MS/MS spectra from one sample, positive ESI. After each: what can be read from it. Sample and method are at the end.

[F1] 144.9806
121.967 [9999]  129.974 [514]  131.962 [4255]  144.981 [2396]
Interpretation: Reads as inorganic or metal-containing ion. Estimated probability 0.80. RT = 610 s

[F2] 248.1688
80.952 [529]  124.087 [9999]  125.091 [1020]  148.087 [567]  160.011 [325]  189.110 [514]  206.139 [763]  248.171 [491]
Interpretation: Best ion formula, uncertain: C12H19N6+. The selected precursor is its M+1 isotope peak. Estimated probability 0.86. RT = 587 s

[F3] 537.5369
97.102 [307]  205.902 [330]  254.248 [346]  256.262 [315]  281.295 [2085](C18H37N2+)  282.279 [9999](C18H36NO+)  283.283 [3171]  284.285 [480]  299.308 [1597]  310.306 [441]  535.300 [385]  537.536 [4924](C34H69N2O2+ (precursor))
Interpretation: Tentatively N-[2-(hexadecanoylamino)ethyl]hexadecanamide, CCCCCCCCCCCCCCCC(=O)NCCNC(=O)CCCCCCCCCCCCCCC or a related isomer (C34H68N2O2, [M+H]+). Likely class: Fatty Acyls. This scan alone may not settle the call. Estimated probability 0.59. RT = 625 s.
Ranked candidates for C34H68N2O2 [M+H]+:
59% N-[2-(hexadecanoylamino)ethyl]hexadecanamide, CCCCCCCCCCCCCCCC(=O)NCCNC(=O)CCCCCCCCCCCCCCC
41% none of these

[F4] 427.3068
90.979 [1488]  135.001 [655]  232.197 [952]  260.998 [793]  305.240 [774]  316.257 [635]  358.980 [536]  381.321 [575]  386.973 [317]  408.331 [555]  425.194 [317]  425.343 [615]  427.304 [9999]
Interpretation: Best ion formula, uncertain: C25H39N4O2+. This scan alone may not settle the call. RT = 591 s

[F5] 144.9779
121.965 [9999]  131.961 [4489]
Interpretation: Reads as inorganic or metal-containing ion. This scan alone may not settle the call. Estimated probability 0.59. RT = 607 s

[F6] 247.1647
124.086 [9999](C6H10N3+)  125.090 [1207]  148.089 [1127]  165.116 [603]  206.140 [346]  247.165 [1899](C12H19N6+ (precursor))
Interpretation: Ion formula C12H19N6+; adduct and structure open. This scan alone may not settle the call. Estimated probability 0.94. RT = 593 s

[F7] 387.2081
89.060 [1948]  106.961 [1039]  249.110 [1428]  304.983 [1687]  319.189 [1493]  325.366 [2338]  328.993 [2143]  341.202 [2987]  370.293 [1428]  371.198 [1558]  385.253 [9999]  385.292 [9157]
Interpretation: Precursor loses CH2O2 to 341.202. Fragments with one fitting formula: 89.060 C4H9O2+. Possible markers: 89.060 (polyethylene glycol unit). RT = 625 s

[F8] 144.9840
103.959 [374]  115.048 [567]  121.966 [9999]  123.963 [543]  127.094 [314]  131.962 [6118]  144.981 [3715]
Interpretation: Best ion formula, uncertain: C5H2N2NaS+. This scan alone may not settle the call. Some main peaks are unassigned, so the spectrum may be mixed. RT = 624 s

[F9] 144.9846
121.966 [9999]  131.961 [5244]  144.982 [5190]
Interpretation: Reads as inorganic or metal-containing ion. This scan alone may not settle the call. Estimated probability 0.58. RT = 621 s

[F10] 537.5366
281.294 [1286](C18H37N2+)  282.279 [9999](C18H36NO+)  283.284 [1775]  299.304 [1389](C18H39N2O+)  537.537 [4348](C34H69N2O2+ (precursor))
Interpretation: Tentatively N-[2-(hexadecanoylamino)ethyl]hexadecanamide, CCCCCCCCCCCCCCCC(=O)NCCNC(=O)CCCCCCCCCCCCCCC or a related isomer (C34H68N2O2, [M+H]+). Likely class: Fatty Acyls. Estimated probability 0.68. RT = 626 s.
Ranked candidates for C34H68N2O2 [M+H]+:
68% N-[2-(hexadecanoylamino)ethyl]hexadecanamide, CCCCCCCCCCCCCCCC(=O)NCCNC(=O)CCCCCCCCCCCCCCC
32% none of these

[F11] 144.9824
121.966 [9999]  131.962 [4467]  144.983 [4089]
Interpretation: Reads as inorganic or metal-containing ion. Estimated probability 0.80. RT = 622 s

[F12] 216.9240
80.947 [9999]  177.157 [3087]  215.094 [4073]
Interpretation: Likely salt cluster ion: C2H2O4ClNa4+. This scan alone may not settle the call. Estimated probability 0.93. RT = 601 s

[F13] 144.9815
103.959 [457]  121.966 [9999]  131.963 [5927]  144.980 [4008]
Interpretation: Reads as inorganic or metal-containing ion. Estimated probability 0.80. RT = 592 s

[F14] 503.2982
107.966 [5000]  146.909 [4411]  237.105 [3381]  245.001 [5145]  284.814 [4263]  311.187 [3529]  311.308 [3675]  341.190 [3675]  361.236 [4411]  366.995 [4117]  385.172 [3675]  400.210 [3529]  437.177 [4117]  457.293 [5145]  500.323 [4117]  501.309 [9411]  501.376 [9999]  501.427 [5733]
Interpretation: Best ion formula, uncertain: C27H44NaO7+. This scan alone may not settle the call. RT = 608 s

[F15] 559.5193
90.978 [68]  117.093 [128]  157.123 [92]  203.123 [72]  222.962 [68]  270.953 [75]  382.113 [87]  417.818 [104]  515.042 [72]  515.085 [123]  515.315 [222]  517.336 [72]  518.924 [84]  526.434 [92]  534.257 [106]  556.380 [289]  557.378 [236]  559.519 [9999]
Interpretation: Best ion formula, uncertain: C34H68N2NaO2+. This ion alone may not settle the call. RT = 625 s

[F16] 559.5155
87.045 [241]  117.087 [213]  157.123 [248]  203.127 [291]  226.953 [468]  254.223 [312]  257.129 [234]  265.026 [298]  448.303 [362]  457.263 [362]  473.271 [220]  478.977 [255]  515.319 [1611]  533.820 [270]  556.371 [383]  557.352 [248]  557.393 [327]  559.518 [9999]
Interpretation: Best ion formula, uncertain: C34H68N2NaO2+. This ion alone may not settle the call. RT = 624 s

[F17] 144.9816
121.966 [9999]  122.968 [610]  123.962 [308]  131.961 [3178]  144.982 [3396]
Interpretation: Reads as inorganic or metal-containing ion. Estimated probability 0.80. RT = 619 s

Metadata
MS platform: maXis
Study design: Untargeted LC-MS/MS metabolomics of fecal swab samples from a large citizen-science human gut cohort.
Run type: blank
Data set: AmericanGut3K dataset
Repository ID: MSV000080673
